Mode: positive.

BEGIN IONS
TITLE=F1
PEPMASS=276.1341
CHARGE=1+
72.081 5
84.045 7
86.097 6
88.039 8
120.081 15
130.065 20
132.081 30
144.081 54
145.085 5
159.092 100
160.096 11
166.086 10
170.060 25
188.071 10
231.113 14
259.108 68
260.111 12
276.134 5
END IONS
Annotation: [M+H]+ of C14H17N3O3; probably tryptophylalanine, CC(NC(=O)C(N)Cc1c[nH]c2ccccc12)C(=O)O or a near isomer. Likely class: Carboxylic acids and derivatives. It comes off at 1.3 min.
Candidates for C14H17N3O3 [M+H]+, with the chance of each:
- tryptophylalanine, CC(NC(=O)C(N)Cc1c[nH]c2ccccc12)C(=O)O, p=74%
- something else, p=26%
Annotated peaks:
- m/z 72.081 C4H10N+
- m/z 84.045 C4H6NO+
- m/z 86.097 C5H12N+
- m/z 88.039 C3H6NO2+
- m/z 130.065 C9H8N+
- m/z 132.081 C9H10N+
- m/z 144.081 C10H10N+
- m/z 159.092 C10H11N2+
- m/z 166.086 C9H12NO2+
- m/z 170.060 C11H8NO+
- m/z 188.071 C11H10NO2+ loss of C3H8N2O
- m/z 231.113 C13H15N2O2+ loss of CH3NO
- m/z 259.108 C14H15N2O3+ loss of NH3
- m/z 276.134 C14H18N3O3+ precursor

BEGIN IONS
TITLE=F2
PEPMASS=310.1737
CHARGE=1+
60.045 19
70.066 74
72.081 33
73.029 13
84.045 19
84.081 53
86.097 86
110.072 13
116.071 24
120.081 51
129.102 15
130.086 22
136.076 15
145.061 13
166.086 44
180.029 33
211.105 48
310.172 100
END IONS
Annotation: Ion C13H25N3NaO4+, likely [M+Na]+ of C13H25N3O4; structure open. It comes off at 1.3 min.
Annotated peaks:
- m/z 60.045 C2H6NO+
- m/z 70.066 C4H8N+
- m/z 72.081 C4H10N+
- m/z 73.029 C3H5O2+
- m/z 84.045 C4H6NO+
- m/z 84.081 C5H10N+
- m/z 86.097 C5H12N+
- m/z 110.072 C5H8N3+
- m/z 116.071 C5H10NO2+
- m/z 129.102 C6H13N2O+
- m/z 130.086 C6H12NO2+
- m/z 136.076 C8H10NO+
- m/z 145.061 C5H9N2O3+
- m/z 166.086 C9H12NO2+
- m/z 211.105 C8H16N2NaO3+ loss of C5H9NO
- m/z 310.172 C13H25N3NaO4+ precursor

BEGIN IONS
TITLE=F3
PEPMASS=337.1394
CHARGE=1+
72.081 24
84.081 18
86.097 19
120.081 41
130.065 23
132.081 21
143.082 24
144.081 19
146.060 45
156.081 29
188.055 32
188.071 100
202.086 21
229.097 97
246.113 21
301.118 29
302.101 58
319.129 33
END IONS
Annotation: Ion C16H21N2O6+, likely [M+H]+ of C16H20N2O6; structure open. A better scan would help confirm this. It comes off at 1.3 min.
Annotated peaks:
- m/z 72.081 C4H10N+
- m/z 84.081 C5H10N+
- m/z 86.097 C5H12N+
- m/z 130.065 C9H8N+
- m/z 132.081 C9H10N+
- m/z 143.082 C6H11N2O2+
- m/z 144.081 C10H10N+
- m/z 146.060 C9H8NO+
- m/z 156.081 C11H10N+
- m/z 188.055 C7H10NO5+
- m/z 188.071 C11H10NO2+
- m/z 202.086 C12H12NO2+
- m/z 229.097 C13H13N2O2+
- m/z 246.113 C14H16NO3+ loss of C2H5NO3
- m/z 301.118 C16H17N2O4+ loss of 2 H2O
- m/z 302.101 C16H16NO5+ loss of H2O + NH3
- m/z 319.129 C16H19N2O5+ loss of H2O

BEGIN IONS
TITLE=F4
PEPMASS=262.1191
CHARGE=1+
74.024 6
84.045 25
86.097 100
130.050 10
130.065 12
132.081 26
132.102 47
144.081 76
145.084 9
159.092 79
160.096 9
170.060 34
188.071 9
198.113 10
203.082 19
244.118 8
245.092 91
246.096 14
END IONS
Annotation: [M+H]+ of C13H15N3O3; probably Trp-gly, NC(Cc1c[nH]c2ccccc12)C(=O)NCC(=O)O or a near isomer. It comes off at 1.3 min.
Candidates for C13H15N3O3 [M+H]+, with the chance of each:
- Trp-gly, NC(Cc1c[nH]c2ccccc12)C(=O)NCC(=O)O, p=78%
- something else, p=22%
Annotated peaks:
- m/z 74.024 C2H4NO2+
- m/z 84.045 C4H6NO+
- m/z 86.097 C5H12N+
- m/z 130.050 C5H8NO3+
- m/z 130.065 C9H8N+
- m/z 132.081 C9H10N+
- m/z 144.081 C10H10N+
- m/z 159.092 C10H11N2+
- m/z 170.060 C11H8NO+ loss of C2H8N2O2
- m/z 188.071 C11H10NO2+ loss of C2H6N2O
- m/z 203.082 C11H11N2O2+ loss of C2H5NO
- m/z 245.092 C13H13N2O3+ loss of NH3

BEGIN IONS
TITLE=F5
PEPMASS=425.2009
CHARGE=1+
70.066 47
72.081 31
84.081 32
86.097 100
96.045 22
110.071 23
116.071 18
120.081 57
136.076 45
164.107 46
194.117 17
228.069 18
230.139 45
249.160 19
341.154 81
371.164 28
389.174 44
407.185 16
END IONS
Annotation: Ion C17H30N4NaO7+, likely [M+Na]+ of C17H30N4O7; structure open. This ion alone may not settle the call. It comes off at 1.3 min.
Annotated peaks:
- m/z 70.066 C4H8N+
- m/z 72.081 C4H10N+
- m/z 84.081 C5H10N+
- m/z 86.097 C5H12N+
- m/z 96.045 C5H6NO+
- m/z 110.071 C5H8N3+
- m/z 116.071 C5H10NO2+
- m/z 136.076 C8H10NO+
- m/z 164.107 C10H14NO+
- m/z 194.117 C11H16NO2+
- m/z 230.139 C11H20NO4+
- m/z 249.160 C14H21N2O2+

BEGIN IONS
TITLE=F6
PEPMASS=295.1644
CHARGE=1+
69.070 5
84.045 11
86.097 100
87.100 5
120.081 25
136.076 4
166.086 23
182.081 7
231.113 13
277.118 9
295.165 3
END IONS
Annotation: Tentatively H-Leu-Tyr-OH, CC(C)CC(N)C(=O)NC(Cc1ccc(O)cc1)C(=O)O or a related isomer (C15H22N2O4, [M+H]+). It comes off at 1.3 min.
Candidates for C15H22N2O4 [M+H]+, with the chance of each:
- H-Leu-Tyr-OH, CC(C)CC(N)C(=O)NC(Cc1ccc(O)cc1)C(=O)O, p=55%
- Ile-Tyr, CCC(C)C(N)C(=O)NC(Cc1ccc(O)cc1)C(=O)O, p=11%
- something else, p=34%
Annotated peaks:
- m/z 69.070 C5H9+
- m/z 84.045 C4H6NO+
- m/z 86.097 C5H12N+
- m/z 136.076 C8H10NO+
- m/z 166.086 C9H12NO2+
- m/z 182.081 C9H12NO3+
- m/z 231.113 C13H15N2O2+ loss of C2H8O2
- m/z 295.165 C15H23N2O4+ precursor

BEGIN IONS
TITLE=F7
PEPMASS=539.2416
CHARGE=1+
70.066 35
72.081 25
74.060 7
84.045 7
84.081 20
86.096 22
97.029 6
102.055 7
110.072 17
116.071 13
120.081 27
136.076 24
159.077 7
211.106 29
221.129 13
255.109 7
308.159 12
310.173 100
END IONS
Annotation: Low-mass fragments fit 116.071 C5H10NO2+, 102.055 C4H8NO2+, 97.029 C5H5O2+, 86.096 C5H12N+, 84.081 C5H10N+, 84.045 C4H6NO+, 74.060 C3H8NO+, 72.081 C4H10N+, 70.066 C4H8N+. Commonly read as 86.096 (leucine or isoleucine immonium), 84.081 (lysine or pipecolate immonium), 70.066 (proline immonium), though other structures fit. No formula scored well. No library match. It comes off at 1.3 min.

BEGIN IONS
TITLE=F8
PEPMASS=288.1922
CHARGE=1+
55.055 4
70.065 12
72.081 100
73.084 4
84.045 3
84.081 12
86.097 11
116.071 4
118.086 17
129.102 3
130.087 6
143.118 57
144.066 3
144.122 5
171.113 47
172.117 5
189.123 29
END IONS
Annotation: Tentatively Val-Ala-Val, CC(NC(=O)C(N)C(C)C)C(=O)NC(C(=O)O)C(C)C or a related isomer (C13H25N3O4, [M+H]+). Likely class: Polypeptides. It comes off at 1.3 min.
Candidates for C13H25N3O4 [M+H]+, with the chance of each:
- Val-Ala-Val, CC(NC(=O)C(N)C(C)C)C(=O)NC(C(=O)O)C(C)C, p=52%
- something else, p=48%
Annotated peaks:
- m/z 55.055 C4H7+
- m/z 70.065 C4H8N+
- m/z 72.081 C4H10N+
- m/z 84.081 C5H10N+
- m/z 86.097 C5H12N+
- m/z 116.071 C5H10NO2+
- m/z 118.086 C5H12NO2+
- m/z 130.087 C6H12NO2+
- m/z 143.118 C7H15N2O+
- m/z 171.113 C8H15N2O2+
- m/z 189.123 C8H17N2O3+ loss of C5H9NO

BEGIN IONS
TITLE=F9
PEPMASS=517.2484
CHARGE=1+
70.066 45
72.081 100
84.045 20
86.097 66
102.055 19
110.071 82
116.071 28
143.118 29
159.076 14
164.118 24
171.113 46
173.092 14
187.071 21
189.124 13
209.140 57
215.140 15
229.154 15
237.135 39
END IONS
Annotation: Low-mass fragments fit 173.092 C7H13N2O3+, 159.076 C6H11N2O3+, 116.071 C5H10NO2+, 102.055 C4H8NO2+, 86.097 C5H12N+, 84.045 C4H6NO+, 72.081 C4H10N+, 70.066 C4H8N+. Commonly read as 86.097 (leucine or isoleucine immonium), 84.045 (glutamate or glutamine fragment), 70.066 (proline immonium), though other structures fit. No formula scored well. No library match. It comes off at 1.3 min.

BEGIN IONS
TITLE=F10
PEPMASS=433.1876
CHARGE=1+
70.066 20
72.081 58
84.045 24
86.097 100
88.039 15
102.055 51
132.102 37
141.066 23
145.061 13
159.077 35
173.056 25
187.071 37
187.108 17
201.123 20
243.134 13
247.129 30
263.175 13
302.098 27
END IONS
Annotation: Low-mass fragments fit 145.061 C5H9N2O3+, 102.055 C4H8NO2+, 88.039 C3H6NO2+, 86.097 C5H12N+, 84.045 C4H6NO+, 72.081 C4H10N+, 70.066 C4H8N+. Commonly read as 86.097 (leucine or isoleucine immonium), 84.045 (glutamate or glutamine fragment), 70.066 (proline immonium), though other structures fit. Ranked ion formulas (unconfirmed): C24H25N4O4+, score 0.19. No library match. It comes off at 1.3 min.

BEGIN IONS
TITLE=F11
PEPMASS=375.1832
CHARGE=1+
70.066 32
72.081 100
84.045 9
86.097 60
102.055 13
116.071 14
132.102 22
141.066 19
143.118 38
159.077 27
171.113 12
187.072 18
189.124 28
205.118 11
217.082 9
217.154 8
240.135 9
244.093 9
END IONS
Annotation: Low-mass fragments fit 141.066 C6H9N2O2+, 116.071 C5H10NO2+, 102.055 C4H8NO2+, 86.097 C5H12N+, 84.045 C4H6NO+, 72.081 C4H10N+, 70.066 C4H8N+. Commonly read as 86.097 (leucine or isoleucine immonium), 70.066 (proline immonium), though other structures fit. No formula scored well. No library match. It comes off at 1.3 min.

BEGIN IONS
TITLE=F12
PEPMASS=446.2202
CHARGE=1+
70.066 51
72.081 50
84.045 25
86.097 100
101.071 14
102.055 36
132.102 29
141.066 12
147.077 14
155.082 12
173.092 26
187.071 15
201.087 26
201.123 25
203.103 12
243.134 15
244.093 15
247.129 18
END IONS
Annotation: Low-mass fragments fit 141.066 C6H9N2O2+, 102.055 C4H8NO2+, 101.071 C4H9N2O+, 86.097 C5H12N+, 84.045 C4H6NO+, 72.081 C4H10N+, 70.066 C4H8N+. Commonly read as 86.097 (leucine or isoleucine immonium), 84.045 (glutamate or glutamine fragment), 70.066 (proline immonium), though other structures fit. No formula scored well. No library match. It comes off at 1.3 min.

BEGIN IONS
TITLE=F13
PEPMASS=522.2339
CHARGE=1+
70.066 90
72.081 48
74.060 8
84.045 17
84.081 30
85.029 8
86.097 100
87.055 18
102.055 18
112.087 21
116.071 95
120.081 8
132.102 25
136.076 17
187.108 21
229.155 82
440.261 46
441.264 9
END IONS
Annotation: Low-mass fragments fit 136.076 C8H10NO+, 116.071 C5H10NO2+, 102.055 C4H8NO2+, 87.055 C3H7N2O+, 86.097 C5H12N+, 85.029 C4H5O2+, 84.081 C5H10N+, 84.045 C4H6NO+, 74.060 C3H8NO+, 72.081 C4H10N+, 70.066 C4H8N+. Commonly read as 136.076 (tyrosine immonium), 86.097 (leucine or isoleucine immonium), 84.081 (lysine or pipecolate immonium), though other structures fit. No formula scored well. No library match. It comes off at 1.2 min.

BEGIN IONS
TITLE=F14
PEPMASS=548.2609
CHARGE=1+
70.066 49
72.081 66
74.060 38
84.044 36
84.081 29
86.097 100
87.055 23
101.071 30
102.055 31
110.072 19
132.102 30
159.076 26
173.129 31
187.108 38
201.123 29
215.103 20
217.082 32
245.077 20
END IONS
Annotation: Low-mass fragments fit 159.076 C6H11N2O3+, 102.055 C4H8NO2+, 101.071 C4H9N2O+, 87.055 C3H7N2O+, 86.097 C5H12N+, 84.081 C5H10N+, 84.044 C4H6NO+, 74.060 C3H8NO+, 72.081 C4H10N+, 70.066 C4H8N+. Commonly read as 86.097 (leucine or isoleucine immonium), 84.081 (lysine or pipecolate immonium), 84.044 (glutamate or glutamine fragment), though other structures fit. No formula scored well. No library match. It comes off at 1.3 min.

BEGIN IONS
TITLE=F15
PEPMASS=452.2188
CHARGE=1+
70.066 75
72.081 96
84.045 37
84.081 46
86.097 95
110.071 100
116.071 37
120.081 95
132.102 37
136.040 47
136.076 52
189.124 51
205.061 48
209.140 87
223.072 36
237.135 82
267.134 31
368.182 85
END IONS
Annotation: Low-mass fragments fit 132.102 C6H14NO2+, 116.071 C5H10NO2+, 86.097 C5H12N+, 84.081 C5H10N+, 84.045 C4H6NO+, 72.081 C4H10N+, 70.066 C4H8N+. Commonly read as 86.097 (leucine or isoleucine immonium), 84.081 (lysine or pipecolate immonium), 84.045 (glutamate or glutamine fragment), though other structures fit. Ranked ion formulas (unconfirmed): C25H30N3O5+, score 0.22. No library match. It comes off at 1.3 min.

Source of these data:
Sample origin: Mus musculus
Acquired on: QExactive
Strain: DBA/2J
Material: feces
Time: 1 week
Data set: Mouse Paroxetine administration
Repository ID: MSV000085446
